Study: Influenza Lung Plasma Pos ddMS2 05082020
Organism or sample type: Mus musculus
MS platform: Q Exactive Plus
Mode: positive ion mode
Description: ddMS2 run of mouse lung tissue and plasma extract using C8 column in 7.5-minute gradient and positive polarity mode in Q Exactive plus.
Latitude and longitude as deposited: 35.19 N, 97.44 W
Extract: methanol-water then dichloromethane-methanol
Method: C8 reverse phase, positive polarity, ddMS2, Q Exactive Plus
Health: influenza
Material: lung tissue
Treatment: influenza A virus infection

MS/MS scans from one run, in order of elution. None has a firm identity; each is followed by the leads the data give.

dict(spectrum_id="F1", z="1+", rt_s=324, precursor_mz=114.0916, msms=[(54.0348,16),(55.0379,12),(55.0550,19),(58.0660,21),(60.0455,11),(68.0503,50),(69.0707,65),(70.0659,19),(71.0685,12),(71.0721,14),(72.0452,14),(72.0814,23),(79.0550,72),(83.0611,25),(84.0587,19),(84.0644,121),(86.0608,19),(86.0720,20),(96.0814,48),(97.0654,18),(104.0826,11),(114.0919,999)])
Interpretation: Ion formula C6H12NO+; adduct and structure open. Estimated probability 1.00.
Peak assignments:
- m/z 114.0919 C6H12NO+ (precursor)
- m/z 97.0654 C6H9O+ (NH3 lost)
- m/z 96.0814 C6H10N+ (H2O lost)
- m/z 86.0608 C4H8NO+ (C2H4 lost)
- m/z 79.0550 C6H7+ (H2O + NH3 lost)
- m/z 72.0814 C4H10N+ (C2H2O lost)
- m/z 72.0452 C3H6NO+ (C3H6 lost)
- m/z 70.0659 C4H8N+ (C2H4O lost)
- m/z 69.0707 C5H9+ (CH3NO lost)
- m/z 68.0503 C4H6N+ (C2H6O lost)
- m/z 60.0455 C2H6NO+ (C4H6 lost)
- m/z 58.0660 C3H8N+ (C3H4O lost)
- m/z 55.0550 C4H7+ (C2H5NO lost)
- m/z 54.0348 C3H4N+ (C3H8O lost)

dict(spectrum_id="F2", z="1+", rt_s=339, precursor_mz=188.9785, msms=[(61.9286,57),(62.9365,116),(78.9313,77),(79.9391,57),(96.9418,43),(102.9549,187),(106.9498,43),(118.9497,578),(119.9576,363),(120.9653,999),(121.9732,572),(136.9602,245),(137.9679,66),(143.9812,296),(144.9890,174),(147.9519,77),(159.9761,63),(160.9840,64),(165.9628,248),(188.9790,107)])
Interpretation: Reads as inorganic or metal-containing ion. Estimated probability 0.80.

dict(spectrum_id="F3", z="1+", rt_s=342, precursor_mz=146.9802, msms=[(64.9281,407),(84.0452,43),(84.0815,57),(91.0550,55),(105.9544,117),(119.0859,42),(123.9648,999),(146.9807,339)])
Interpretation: Reads as inorganic or metal-containing ion. A better scan would help confirm this. Estimated probability 0.78.

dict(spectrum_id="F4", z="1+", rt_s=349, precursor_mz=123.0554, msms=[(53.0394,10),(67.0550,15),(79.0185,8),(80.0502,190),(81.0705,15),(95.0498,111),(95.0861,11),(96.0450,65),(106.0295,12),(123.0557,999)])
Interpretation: [M+H]+ of C6H6N2O; a weak lead is Nicotinamide, NC(=O)c1cccnc1 or something close to it. Likely class: Pyridines and derivatives. Estimated probability 0.67.
Structure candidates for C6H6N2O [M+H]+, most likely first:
- Nicotinamide, NC(=O)c1cccnc1, p=41%
- something else, p=59%
Peak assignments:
- m/z 123.0557 C6H7N2O+ (precursor)
- m/z 106.0295 C6H4NO+ (NH3 lost)
- m/z 96.0450 C5H6NO+ (HCN lost)
- m/z 80.0502 C5H6N+ (HNCO lost)
- m/z 79.0185 C5H3O+ (CH4N2 lost)
- m/z 67.0550 C5H7+ (CN2O lost)
- m/z 53.0394 C4H5+ (C2H2N2O lost)

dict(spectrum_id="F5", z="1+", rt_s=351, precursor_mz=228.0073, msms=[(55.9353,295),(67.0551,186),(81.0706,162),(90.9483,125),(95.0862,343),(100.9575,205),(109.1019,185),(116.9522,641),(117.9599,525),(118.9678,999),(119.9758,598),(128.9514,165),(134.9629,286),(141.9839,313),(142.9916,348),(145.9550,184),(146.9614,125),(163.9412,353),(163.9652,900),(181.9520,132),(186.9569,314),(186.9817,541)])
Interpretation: Reads as inorganic or metal-containing ion. A better scan would help confirm this. Estimated probability 0.78.

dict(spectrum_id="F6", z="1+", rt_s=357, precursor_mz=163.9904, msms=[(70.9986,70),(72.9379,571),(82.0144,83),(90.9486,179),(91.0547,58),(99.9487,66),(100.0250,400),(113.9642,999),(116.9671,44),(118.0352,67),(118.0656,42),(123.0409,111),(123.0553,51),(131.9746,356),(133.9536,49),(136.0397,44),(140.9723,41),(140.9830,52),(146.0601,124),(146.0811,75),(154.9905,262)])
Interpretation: Likely iron adduct ion: FeC5H6N3+. Estimated probability 0.89.

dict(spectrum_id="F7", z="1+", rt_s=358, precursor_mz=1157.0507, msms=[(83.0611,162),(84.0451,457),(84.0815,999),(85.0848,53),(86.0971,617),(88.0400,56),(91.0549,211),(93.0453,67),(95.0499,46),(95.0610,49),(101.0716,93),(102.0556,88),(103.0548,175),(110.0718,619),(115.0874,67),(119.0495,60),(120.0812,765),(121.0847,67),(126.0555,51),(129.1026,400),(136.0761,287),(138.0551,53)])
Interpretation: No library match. No confident formula. Small ions: 120.0812 C8H10N+, 115.0874 C5H11N2O+, 110.0718 C5H8N3+, 103.0548 C8H7+, 102.0556 C4H8NO2+, 101.0716 C4H9N2O+, 93.0453 C5H5N2+, 91.0549 C7H7+, 88.0400 C3H6NO2+, 86.0971 C5H12N+, 84.0815 C5H10N+, 84.0451 C4H6NO+, 83.0611 C4H7N2+. Often a marker: 120.0812 (phenylalanine immonium), 110.0718 (histidine immonium), 91.0549 (benzyl or tropylium); isomers are possible.

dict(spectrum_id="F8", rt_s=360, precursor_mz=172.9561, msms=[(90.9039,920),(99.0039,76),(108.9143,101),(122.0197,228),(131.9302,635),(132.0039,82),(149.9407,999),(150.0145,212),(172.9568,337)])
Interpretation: Reads as inorganic or metal-containing ion. Estimated probability 0.80.
